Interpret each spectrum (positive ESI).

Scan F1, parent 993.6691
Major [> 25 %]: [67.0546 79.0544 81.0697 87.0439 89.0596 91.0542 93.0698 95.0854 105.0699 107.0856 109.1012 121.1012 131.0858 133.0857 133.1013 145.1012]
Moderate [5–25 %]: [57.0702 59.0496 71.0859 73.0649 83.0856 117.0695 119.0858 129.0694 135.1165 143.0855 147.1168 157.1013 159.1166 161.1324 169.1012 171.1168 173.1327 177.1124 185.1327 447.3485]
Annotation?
Ion formula probably C50H98NaO17+. This ion alone may not settle the call. Observed at 527 s.
Peak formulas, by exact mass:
  57.0702 C4H9+
  59.0496 C3H7O+
  67.0546 C5H7+
  71.0859 C5H11+
  73.0649 C4H9O+
  79.0544 C6H7+
  81.0697 C6H9+
  83.0856 C6H11+
  87.0439 C4H7O2+
  89.0596 C4H9O2+
  91.0542 C7H7+
  93.0698 C7H9+
  95.0854 C7H11+
  105.0699 C8H9+
  107.0856 C8H11+
  109.1012 C8H13+
  117.0695 C9H9+
  119.0858 C9H11+
  121.1012 C9H13+
  129.0694 C10H9+
  131.0858 C10H11+
  135.1165 C10H15+
  143.0855 C11H11+
  145.1012 C11H13+
  147.1168 C11H15+
  157.1013 C12H13+
  159.1166 C12H15+
  161.1324 C12H17+
  169.1012 C13H13+
  171.1168 C13H15+
  173.1327 C13H17+
  177.1124 C8H17O4+
  185.1327 C14H17+
  447.3485 C28H47O4+

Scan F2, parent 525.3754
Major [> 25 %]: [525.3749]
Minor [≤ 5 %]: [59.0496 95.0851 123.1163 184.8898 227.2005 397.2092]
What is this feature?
Tentatively CCCCCCCCCCCC(=O)OCCOCCOCCOCCOC(=O)CCCCCCC or a related isomer (C28H54O7, [M+Na]+). This ion alone may not settle the call. Observed at 528 s.
Peak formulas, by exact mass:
  59.0496 C3H7O+
  95.0851 C7H11+
  123.1163 C9H15+
  227.2005 C14H27O2+
  525.3749 C28H54NaO7+ precursor

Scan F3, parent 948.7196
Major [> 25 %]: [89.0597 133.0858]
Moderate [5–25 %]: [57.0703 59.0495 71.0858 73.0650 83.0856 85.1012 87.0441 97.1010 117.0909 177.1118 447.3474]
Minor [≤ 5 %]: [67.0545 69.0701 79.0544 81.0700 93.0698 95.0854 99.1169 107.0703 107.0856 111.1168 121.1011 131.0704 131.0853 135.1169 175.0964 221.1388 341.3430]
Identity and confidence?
C48H102NO16+; most likely C48H98O16 as [M+NH4]+. No structure assigned. A better scan would help confirm this. Observed at 525 s.
Peak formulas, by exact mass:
  57.0703 C4H9+
  59.0495 C3H7O+
  69.0701 C5H9+
  71.0858 C5H11+
  73.0650 C4H9O+
  81.0700 C6H9+
  83.0856 C6H11+
  85.1012 C6H13+
  87.0441 C4H7O2+
  89.0597 C4H9O2+
  97.1010 C7H13+
  111.1168 C8H15+
  117.0909 C6H13O2+
  131.0704 C6H11O3+
  177.1118 C8H17O4+
  447.3474 C28H47O4+
Chance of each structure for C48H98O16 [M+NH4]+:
  CCCCCCCCCCCCCCCCCCOCCOCCOCCOCCOCCOCCOCCOCCOCCOCCOCCOCCOCCOCCOCCO, p=39%
  something else, p=61%

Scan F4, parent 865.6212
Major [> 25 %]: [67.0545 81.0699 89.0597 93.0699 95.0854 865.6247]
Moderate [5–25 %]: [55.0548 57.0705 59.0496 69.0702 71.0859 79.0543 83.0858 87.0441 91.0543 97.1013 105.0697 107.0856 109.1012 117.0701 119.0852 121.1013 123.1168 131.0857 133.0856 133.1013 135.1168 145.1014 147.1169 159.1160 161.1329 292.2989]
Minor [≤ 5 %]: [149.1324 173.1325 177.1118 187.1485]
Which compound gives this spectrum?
C44H90NaO14+; most likely C44H90O14 as [M+Na]+. No structure assigned. This ion alone may not settle the call. Observed at 527 s.
Peak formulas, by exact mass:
  55.0548 C4H7+
  57.0705 C4H9+
  59.0496 C3H7O+
  67.0545 C5H7+
  69.0702 C5H9+
  71.0859 C5H11+
  79.0543 C6H7+
  81.0699 C6H9+
  83.0858 C6H11+
  87.0441 C4H7O2+
  89.0597 C4H9O2+
  91.0543 C7H7+
  93.0699 C7H9+
  95.0854 C7H11+
  97.1013 C7H13+
  105.0697 C8H9+
  107.0856 C8H11+
  109.1012 C8H13+
  117.0701 C9H9+
  119.0852 C9H11+
  121.1013 C9H13+
  123.1168 C9H15+
  131.0857 C10H11+
  135.1168 C10H15+
  145.1014 C11H13+
  147.1169 C11H15+
  149.1324 C11H17+
  159.1160 C12H15+
  161.1329 C12H17+
  173.1325 C13H17+
  177.1118 C8H17O4+
  187.1485 C14H19+
  865.6247 C44H90NaO14+ precursor

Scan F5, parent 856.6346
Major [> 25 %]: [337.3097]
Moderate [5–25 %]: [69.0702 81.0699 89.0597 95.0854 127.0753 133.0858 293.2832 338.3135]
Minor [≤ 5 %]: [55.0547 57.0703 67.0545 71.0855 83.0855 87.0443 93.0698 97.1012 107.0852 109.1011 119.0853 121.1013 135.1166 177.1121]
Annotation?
C44H90NO14+; most likely C44H86O14 as [M+NH4]+. No structure assigned. A better scan would help confirm this. Observed at 527 s.
Peak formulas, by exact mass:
  69.0702 C5H9+
  81.0699 C6H9+
  89.0597 C4H9O2+
  95.0854 C7H11+
  127.0753 C7H11O2+
  293.2832 C20H37O+
  337.3097 C22H41O2+
Chance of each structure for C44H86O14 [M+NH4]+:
  CCCCCCCCCCCC(=O)OCCOCCOCCOCCOCCOCCOCCOCCOCCOCCOCCOC(=O)CCCCCCCCC, p=18%
  CCCCCCCCCCCCCC(=O)OCCOCCOCCOCCOCCOCCOCCOCCOCCOCCOCCOC(=O)CCCCCCC (in silico), p=12%
  something else, p=70%

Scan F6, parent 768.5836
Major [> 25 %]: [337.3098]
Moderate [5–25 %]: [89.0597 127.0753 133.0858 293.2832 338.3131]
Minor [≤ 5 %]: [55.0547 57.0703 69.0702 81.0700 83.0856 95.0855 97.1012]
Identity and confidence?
Tentatively CCCCCCCCCCCC(=O)OCCOCCOCCOCCOCCOCCOCCOCCOCCOC(=O)CCCCCCCCC or a related isomer (C40H78O12, [M+NH4]+). A better scan would help confirm this. Observed at 529 s.
Peak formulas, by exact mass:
  89.0597 C4H9O2+
  127.0753 C7H11O2+
  293.2832 C20H37O+
  337.3098 C22H41O2+
Chance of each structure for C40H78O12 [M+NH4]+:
  CCCCCCCCCCCC(=O)OCCOCCOCCOCCOCCOCCOCCOCCOCCOC(=O)CCCCCCCCC, p=32%
  CCCCCCCCCCCCCC(=O)OCCOCCOCCOCCOCCOCCOCCOCCOCCOC(=O)CCCCCCC (in silico), p=6%
  something else, p=62%

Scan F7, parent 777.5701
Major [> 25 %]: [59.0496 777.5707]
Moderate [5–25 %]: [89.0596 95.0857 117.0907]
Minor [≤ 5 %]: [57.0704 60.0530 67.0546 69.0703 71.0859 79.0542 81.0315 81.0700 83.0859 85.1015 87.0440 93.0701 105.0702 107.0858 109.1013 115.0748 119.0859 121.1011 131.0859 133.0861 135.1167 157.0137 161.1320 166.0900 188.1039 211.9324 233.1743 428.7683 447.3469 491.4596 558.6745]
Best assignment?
Tentatively CCCCCCCCCCCCCCCCCCOCCOCCOCCOCCOCCOCCOCCOCCOCCOCCOCCO or a related isomer (C40H82O12, [M+Na]+). This ion alone may not settle the call. Observed at 530 s.
Peak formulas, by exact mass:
  57.0704 C4H9+
  59.0496 C3H7O+
  67.0546 C5H7+
  69.0703 C5H9+
  71.0859 C5H11+
  79.0542 C6H7+
  81.0315 C3H6NaO+
  81.0700 C6H9+
  83.0859 C6H11+
  85.1015 C6H13+
  87.0440 C4H7O2+
  89.0596 C4H9O2+
  93.0701 C7H9+
  95.0857 C7H11+
  105.0702 C8H9+
  107.0858 C8H11+
  109.1013 C8H13+
  117.0907 C6H13O2+
  119.0859 C9H11+
  121.1011 C9H13+
  131.0859 C10H11+
  135.1167 C10H15+
  161.1320 C12H17+
  777.5707 C40H82NaO12+ precursor

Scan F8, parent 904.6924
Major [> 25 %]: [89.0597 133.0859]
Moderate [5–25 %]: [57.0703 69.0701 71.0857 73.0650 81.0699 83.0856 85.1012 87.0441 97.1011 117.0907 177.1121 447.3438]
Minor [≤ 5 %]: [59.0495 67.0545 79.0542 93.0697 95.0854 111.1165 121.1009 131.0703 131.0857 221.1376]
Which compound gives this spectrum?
Tentatively CCCCCCCCCCCCCCCCCCOCCOCCOCCOCCOCCOCCOCCOCCOCCOCCOCCOCCOCCOCCO or a related isomer (C46H94O15, [M+NH4]+). Observed at 527 s.
Peak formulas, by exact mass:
  57.0703 C4H9+
  67.0545 C5H7+
  69.0701 C5H9+
  71.0857 C5H11+
  73.0650 C4H9O+
  81.0699 C6H9+
  83.0856 C6H11+
  85.1012 C6H13+
  87.0441 C4H7O2+
  89.0597 C4H9O2+
  95.0854 C7H11+
  97.1011 C7H13+
  117.0907 C6H13O2+
  177.1121 C8H17O4+
Chance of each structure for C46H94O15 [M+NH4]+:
  CCCCCCCCCCCCCCCCCCOCCOCCOCCOCCOCCOCCOCCOCCOCCOCCOCCOCCOCCOCCO, p=65%
  something else, p=35%

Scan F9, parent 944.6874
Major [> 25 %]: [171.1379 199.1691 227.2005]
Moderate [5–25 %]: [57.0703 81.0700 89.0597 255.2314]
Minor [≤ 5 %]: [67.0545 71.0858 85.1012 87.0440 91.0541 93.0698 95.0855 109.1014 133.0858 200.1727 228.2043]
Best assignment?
C48H98NO16+; most likely C48H94O16 as [M+NH4]+. No structure assigned. Observed at 528 s.
Peak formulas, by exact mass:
  57.0703 C4H9+
  71.0858 C5H11+
  81.0700 C6H9+
  89.0597 C4H9O2+
  95.0855 C7H11+
  171.1379 C10H19O2+
  199.1691 C12H23O2+
  227.2005 C14H27O2+
  255.2314 C16H31O2+
Chance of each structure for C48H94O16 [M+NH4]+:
  CCCCCCCCCCCCCC(=O)OCCOCCOCCOCCOCCOCCOCCOCCOCCOCCOCCOCCOCCOC(=O)CCCCCCC (in silico), p=11%
  CCCCCCCCCCCC(=O)OCCOCCOCCOCCOCCOCCOCCOCCOCCOCCOCCOCCOCCOC(=O)CCCCCCCCC (in silico), p=10%
  something else, p=79%

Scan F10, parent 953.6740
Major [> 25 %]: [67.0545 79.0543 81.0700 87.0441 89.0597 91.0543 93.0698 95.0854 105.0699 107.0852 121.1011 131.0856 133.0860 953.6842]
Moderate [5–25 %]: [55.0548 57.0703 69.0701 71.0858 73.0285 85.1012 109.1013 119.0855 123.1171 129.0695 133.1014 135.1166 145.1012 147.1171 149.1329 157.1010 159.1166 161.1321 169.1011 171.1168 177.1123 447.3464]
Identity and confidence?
C48H98NaO16+; most likely C48H98O16 as [M+Na]+. No structure assigned. This ion alone may not settle the call. Observed at 525 s.
Peak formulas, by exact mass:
  55.0548 C4H7+
  57.0703 C4H9+
  67.0545 C5H7+
  69.0701 C5H9+
  71.0858 C5H11+
  73.0285 C3H5O2+
  79.0543 C6H7+
  81.0700 C6H9+
  85.1012 C6H13+
  87.0441 C4H7O2+
  89.0597 C4H9O2+
  91.0543 C7H7+
  93.0698 C7H9+
  95.0854 C7H11+
  105.0699 C8H9+
  107.0852 C8H11+
  109.1013 C8H13+
  119.0855 C9H11+
  121.1011 C9H13+
  123.1171 C9H15+
  129.0695 C10H9+
  131.0856 C10H11+
  135.1166 C10H15+
  145.1012 C11H13+
  147.1171 C11H15+
  149.1329 C11H17+
  157.1010 C12H13+
  159.1166 C12H15+
  161.1321 C12H17+
  169.1011 C13H13+
  171.1168 C13H15+
  177.1123 C8H17O4+
  953.6842 C48H98NaO16+ precursor

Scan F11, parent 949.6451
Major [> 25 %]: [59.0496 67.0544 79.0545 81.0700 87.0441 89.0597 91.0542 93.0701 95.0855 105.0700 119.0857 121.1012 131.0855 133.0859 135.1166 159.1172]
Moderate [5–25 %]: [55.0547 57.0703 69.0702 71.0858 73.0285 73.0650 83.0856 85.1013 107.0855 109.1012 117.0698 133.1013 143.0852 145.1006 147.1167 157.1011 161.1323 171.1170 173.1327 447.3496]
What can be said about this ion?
C48H94NaO16+; most likely C48H94O16 as [M+Na]+. No structure assigned. This ion alone may not settle the call. Observed at 528 s.
Peak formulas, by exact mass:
  55.0547 C4H7+
  57.0703 C4H9+
  59.0496 C3H7O+
  67.0544 C5H7+
  69.0702 C5H9+
  71.0858 C5H11+
  73.0285 C3H5O2+
  73.0650 C4H9O+
  79.0545 C6H7+
  81.0700 C6H9+
  83.0856 C6H11+
  85.1013 C6H13+
  87.0441 C4H7O2+
  89.0597 C4H9O2+
  91.0542 C7H7+
  93.0701 C7H9+
  95.0855 C7H11+
  105.0700 C8H9+
  107.0855 C8H11+
  109.1012 C8H13+
  117.0698 C9H9+
  119.0857 C9H11+
  121.1012 C9H13+
  131.0855 C10H11+
  135.1166 C10H15+
  143.0852 C11H11+
  145.1006 C11H13+
  147.1167 C11H15+
  157.1011 C12H13+
  159.1172 C12H15+
  161.1323 C12H17+
  171.1170 C13H15+
  173.1327 C13H17+

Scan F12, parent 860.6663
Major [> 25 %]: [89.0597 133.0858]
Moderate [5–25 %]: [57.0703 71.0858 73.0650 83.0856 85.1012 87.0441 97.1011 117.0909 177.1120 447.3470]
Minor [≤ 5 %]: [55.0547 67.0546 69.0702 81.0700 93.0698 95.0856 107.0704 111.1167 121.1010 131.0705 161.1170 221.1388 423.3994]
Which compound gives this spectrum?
Ion formula probably C44H94NO14+. Observed at 528 s.
Peak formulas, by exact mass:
  57.0703 C4H9+
  69.0702 C5H9+
  71.0858 C5H11+
  73.0650 C4H9O+
  81.0700 C6H9+
  83.0856 C6H11+
  85.1012 C6H13+
  87.0441 C4H7O2+
  89.0597 C4H9O2+
  97.1011 C7H13+
  117.0909 C6H13O2+
  177.1120 C8H17O4+
  447.3470 C28H47O4+
Chance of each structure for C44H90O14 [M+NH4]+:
  CCCCCCCCCCCCCCCCCCOCCOCCOCCOCCOCCOCCOCCOCCOCCOCCOCCOCCOCCO, p=29%
  something else, p=71%

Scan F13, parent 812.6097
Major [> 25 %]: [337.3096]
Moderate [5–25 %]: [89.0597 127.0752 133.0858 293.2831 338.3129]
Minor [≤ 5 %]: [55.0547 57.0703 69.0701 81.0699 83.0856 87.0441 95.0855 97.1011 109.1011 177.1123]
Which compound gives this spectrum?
Ion formula probably C42H86NO13+. A better scan would help confirm this. Observed at 528 s.
Peak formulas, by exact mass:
  89.0597 C4H9O2+
  127.0752 C7H11O2+
  293.2831 C20H37O+
  337.3096 C22H41O2+
Chance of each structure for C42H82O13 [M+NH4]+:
  CCCCCCCCCCCC(=O)OCCOCCOCCOCCOCCOCCOCCOCCOCCOCCOC(=O)CCCCCCCCC, p=20%
  CCCCCCCCCCCCCC(=O)OCCOCCOCCOCCOCCOCCOCCOCCOCCOCCOC(=O)CCCCCCC (in silico), p=6%
  something else, p=74%

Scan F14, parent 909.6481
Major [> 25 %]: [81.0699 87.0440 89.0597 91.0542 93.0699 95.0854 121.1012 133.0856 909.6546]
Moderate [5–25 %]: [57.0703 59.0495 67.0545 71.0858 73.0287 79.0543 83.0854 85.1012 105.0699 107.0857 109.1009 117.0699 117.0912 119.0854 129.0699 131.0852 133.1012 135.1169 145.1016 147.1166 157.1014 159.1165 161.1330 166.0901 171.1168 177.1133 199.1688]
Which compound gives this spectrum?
C46H94NaO15+; most likely C46H94O15 as [M+Na]+. No structure assigned. This ion alone may not settle the call. Observed at 527 s.
Peak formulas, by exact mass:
  57.0703 C4H9+
  59.0495 C3H7O+
  67.0545 C5H7+
  71.0858 C5H11+
  73.0287 C3H5O2+
  79.0543 C6H7+
  81.0699 C6H9+
  83.0854 C6H11+
  85.1012 C6H13+
  87.0440 C4H7O2+
  89.0597 C4H9O2+
  91.0542 C7H7+
  93.0699 C7H9+
  95.0854 C7H11+
  105.0699 C8H9+
  107.0857 C8H11+
  109.1009 C8H13+
  117.0699 C9H9+
  117.0912 C6H13O2+
  119.0854 C9H11+
  121.1012 C9H13+
  129.0699 C10H9+
  131.0852 C10H11+
  135.1169 C10H15+
  145.1016 C11H13+
  147.1166 C11H15+
  157.1014 C12H13+
  159.1165 C12H15+
  161.1330 C12H17+
  171.1168 C13H15+
  199.1688 C12H23O2+
  909.6546 C46H94NaO15+ precursor

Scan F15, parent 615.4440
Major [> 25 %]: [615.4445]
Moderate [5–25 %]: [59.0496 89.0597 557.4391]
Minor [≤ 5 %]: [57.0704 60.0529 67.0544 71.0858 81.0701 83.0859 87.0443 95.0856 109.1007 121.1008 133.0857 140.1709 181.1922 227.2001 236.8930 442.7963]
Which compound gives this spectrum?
Tentatively CCCCCCCCCCCCCCCCCCOCCOCCOCCOCCOCCOCCOCC(=O)O or a related isomer (C32H64O9, [M+Na]+). This ion alone may not settle the call. Observed at 529 s.
Peak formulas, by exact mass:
  57.0704 C4H9+
  59.0496 C3H7O+
  67.0544 C5H7+
  71.0858 C5H11+
  81.0701 C6H9+
  83.0859 C6H11+
  87.0443 C4H7O2+
  95.0856 C7H11+
  109.1007 C8H13+
  121.1008 C9H13+
  227.2001 C14H27O2+
  615.4445 C32H64NaO9+ precursor

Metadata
Species: Homo sapiens
Mass spectrometer: Q Exactive
Study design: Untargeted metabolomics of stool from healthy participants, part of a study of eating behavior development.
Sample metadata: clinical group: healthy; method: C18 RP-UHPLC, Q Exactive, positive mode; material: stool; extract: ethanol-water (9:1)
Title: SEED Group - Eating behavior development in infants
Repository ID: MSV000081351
